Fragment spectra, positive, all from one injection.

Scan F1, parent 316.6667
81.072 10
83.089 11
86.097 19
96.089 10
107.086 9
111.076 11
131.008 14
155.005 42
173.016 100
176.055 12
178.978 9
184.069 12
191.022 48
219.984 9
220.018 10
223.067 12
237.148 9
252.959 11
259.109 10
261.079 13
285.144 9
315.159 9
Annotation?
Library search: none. No formula scored well. Elutes at 532 s.

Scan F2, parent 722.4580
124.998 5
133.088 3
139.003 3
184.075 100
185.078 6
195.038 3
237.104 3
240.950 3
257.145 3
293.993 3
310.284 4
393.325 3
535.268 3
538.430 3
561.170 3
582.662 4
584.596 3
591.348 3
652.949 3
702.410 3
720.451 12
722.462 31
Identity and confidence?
Tentatively the lipid PC 28:2;O3 (C36H68NO11P, [M+H]+). This scan alone may not settle the call. Estimated probability 0.69. Elutes at 533 s.

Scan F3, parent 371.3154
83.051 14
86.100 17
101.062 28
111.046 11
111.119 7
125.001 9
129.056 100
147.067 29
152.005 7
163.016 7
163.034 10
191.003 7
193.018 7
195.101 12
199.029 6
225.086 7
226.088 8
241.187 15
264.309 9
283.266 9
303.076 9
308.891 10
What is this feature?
Ion formula C22H43O4+; adduct and structure open. Some main peaks are unassigned, so the spectrum may be mixed. Elutes at 537 s.

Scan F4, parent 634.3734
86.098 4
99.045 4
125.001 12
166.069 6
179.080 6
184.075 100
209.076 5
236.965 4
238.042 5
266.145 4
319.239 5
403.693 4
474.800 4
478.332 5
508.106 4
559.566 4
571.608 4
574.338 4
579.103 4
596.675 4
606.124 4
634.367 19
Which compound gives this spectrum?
Ion formula probably C31H57NO10P+. Elutes at 538 s.

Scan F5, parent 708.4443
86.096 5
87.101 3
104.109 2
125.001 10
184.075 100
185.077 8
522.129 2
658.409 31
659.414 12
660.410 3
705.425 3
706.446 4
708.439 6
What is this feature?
Ion formula probably C35H67NO11P+. Elutes at 538 s.

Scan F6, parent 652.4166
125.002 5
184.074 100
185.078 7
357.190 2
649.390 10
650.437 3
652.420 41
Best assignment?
Tentatively the lipid PC 24:1;O2 (C32H62NO10P, [M+H]+). This scan alone may not settle the call. Estimated probability 0.53. Elutes at 538 s.

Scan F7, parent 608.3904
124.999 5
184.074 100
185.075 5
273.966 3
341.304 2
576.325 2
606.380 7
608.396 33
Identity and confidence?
Tentatively the lipid PC 22:1;O (C30H58NO9P, [M+H]+). This scan alone may not settle the call. Estimated probability 0.74. Elutes at 541 s.

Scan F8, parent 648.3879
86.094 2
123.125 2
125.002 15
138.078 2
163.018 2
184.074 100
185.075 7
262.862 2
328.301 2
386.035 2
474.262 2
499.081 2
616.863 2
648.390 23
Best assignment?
Ion formula probably C32H59NO10P+. This scan alone may not settle the call. Estimated probability 0.81. Elutes at 542 s.

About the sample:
Sample origin: Mus musculus
Mass spectrometer: maXis 4G
Preparation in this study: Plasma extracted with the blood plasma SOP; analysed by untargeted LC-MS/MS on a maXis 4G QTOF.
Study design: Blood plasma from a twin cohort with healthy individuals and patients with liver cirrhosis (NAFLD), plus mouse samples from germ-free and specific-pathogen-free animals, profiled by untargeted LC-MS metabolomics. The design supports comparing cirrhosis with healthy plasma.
Group: germ-free mouse
Dataset: Nobel twin study blood plasma
Tags: blood, serum, twins, NAFLD, Cirrhosis
